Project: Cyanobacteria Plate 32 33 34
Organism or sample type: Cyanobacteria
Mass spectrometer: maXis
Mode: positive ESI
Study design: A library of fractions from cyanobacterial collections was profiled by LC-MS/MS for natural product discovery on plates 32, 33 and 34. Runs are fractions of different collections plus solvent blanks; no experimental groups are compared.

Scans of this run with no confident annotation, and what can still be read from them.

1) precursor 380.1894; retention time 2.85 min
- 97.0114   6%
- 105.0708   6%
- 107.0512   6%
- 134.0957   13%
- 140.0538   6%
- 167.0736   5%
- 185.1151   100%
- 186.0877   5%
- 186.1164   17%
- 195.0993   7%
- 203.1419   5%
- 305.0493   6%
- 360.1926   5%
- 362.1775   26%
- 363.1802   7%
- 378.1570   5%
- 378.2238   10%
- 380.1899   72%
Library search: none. No formula scored well. Mass differences fit H2O to 362.1775. Fragments with one fitting formula: 134.0957 C9H12N+, 105.0708 C8H9+.

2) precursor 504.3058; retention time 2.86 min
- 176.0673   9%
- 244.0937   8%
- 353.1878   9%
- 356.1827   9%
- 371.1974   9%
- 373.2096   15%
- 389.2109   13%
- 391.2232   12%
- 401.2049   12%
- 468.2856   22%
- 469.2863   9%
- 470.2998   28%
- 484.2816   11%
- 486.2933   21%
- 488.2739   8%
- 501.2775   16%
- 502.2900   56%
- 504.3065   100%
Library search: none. Formula candidates: C27H42N3O6+ (86% of fragment height); C25H43N3NaO6+ (87% of fragment height). Mass differences fit H2O to 486.2933, 2 H2O to 468.2856.

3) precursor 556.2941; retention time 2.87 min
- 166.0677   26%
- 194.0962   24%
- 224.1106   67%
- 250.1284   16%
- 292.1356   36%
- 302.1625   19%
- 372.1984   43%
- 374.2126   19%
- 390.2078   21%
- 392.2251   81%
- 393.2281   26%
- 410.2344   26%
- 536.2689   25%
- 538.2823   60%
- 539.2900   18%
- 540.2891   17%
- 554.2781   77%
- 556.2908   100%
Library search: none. Formula candidates: C28H46NO8S+ (85% of fragment height). Mass differences fit H2O to 538.2823, C6H10O4 to 410.2344.
